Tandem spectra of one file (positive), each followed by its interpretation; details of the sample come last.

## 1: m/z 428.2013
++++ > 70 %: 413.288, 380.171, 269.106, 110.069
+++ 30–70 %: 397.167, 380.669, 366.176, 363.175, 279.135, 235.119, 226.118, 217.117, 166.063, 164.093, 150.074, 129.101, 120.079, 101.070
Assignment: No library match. Formula: undetermined. By mass alone: 101.070 C4H9N2O+. Retention time: 233 s.

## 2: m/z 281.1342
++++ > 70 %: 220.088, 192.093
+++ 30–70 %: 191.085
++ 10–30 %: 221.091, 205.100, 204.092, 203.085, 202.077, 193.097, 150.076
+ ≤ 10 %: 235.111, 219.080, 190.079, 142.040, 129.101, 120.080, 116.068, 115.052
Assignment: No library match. Formula: undetermined. Precursor loses C6H6 to 203.085. By mass alone: 116.068 C5H10NO2+. Retention time: 231 s.

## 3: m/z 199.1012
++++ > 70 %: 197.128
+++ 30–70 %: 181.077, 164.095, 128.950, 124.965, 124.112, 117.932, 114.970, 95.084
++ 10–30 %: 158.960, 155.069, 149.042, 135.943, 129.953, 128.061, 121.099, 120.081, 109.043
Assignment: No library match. Formula: undetermined. By mass alone: 124.112 C8H14N+. Retention time: 262 s.

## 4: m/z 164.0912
++++ > 70 %: 164.093 [C7H10N5+ precursor]
+++ 30–70 %: 121.050 [C5H5N4+ (C2H5N lost)], 120.041
++ 10–30 %: 162.077, 149.068, 122.059, 119.032 [C5H3N4+ (C2H7N lost)], 115.054
+ ≤ 10 %: 148.061 [C6H6N5+ (CH4 lost)], 144.080, 142.067, 138.086, 135.063 [C6H7N4+ (CH3N lost)], 133.048 [C6H5N4+ (CH5N lost)], 118.064, 116.047, 108.948, 96.054 [C4H6N3+ (C3H4N2 lost)]
Assignment: [M+H]+ of C7H9N5; best candidate, uncertain: 6-dimethylaminopurine, CN(C)c1ncnc2nc[nH]c12. Likely class: Imidazopyrimidines. Estimated probability 0.63. Retention time: 234 s.
Chance of each structure for C7H9N5 [M+H]+: 63% 6-dimethylaminopurine, CN(C)c1ncnc2nc[nH]c12; 37% not listed

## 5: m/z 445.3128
++++ > 70 %: 427.302 [C20H39N6O4+ (H2O lost)]
+++ 30–70 %: 409.291 [C20H37N6O3+ (2 H2O lost)], 164.093, 120.079 [C8H10N+], 99.090 [C5H11N2+]
++ 10–30 %: 445.312 [C20H41N6O5+ precursor], 428.305, 367.269 [C19H35N4O3+ (CH6N2O2 lost)], 279.134, 160.061, 141.112 [C6H13N4+], 128.105 [C7H14NO+], 100.074 [C5H10NO+]
+ ≤ 10 %: 410.294, 269.187, 245.129, 212.175 [C11H22N3O+], 142.097 [C6H12N3O+]
Assignment: Tentative composition C20H41N6O5+. Another ion of the same compound would help confirm this. Estimated probability 0.83. Retention time: 264 s.

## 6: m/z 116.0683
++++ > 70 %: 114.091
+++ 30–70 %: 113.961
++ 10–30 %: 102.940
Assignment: Tentative composition CH6N7+. Possibly formed in the source. Retention time: 243 s.

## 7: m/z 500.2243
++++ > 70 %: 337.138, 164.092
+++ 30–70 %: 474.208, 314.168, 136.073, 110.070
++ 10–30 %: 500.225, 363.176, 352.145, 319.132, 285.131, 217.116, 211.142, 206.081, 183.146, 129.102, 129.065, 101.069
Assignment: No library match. Formula: undetermined. By mass alone: 101.069 C4H9N2O+. Retention time: 244 s.

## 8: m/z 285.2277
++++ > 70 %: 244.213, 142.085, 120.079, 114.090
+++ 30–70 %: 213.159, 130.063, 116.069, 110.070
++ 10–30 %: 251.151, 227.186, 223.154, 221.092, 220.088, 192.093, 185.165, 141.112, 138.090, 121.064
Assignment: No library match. Tentative formulas, best first: C14H29N4O2+ (83% of fragment height). By mass alone: 116.069 C5H10NO2+. Retention time: 272 s.

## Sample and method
Organism or sample type: Xenorhabdus
Acquired on: impact
Preparation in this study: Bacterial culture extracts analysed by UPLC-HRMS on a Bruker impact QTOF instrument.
Study: Xenorhabdus Photorhabdus GoetheUni
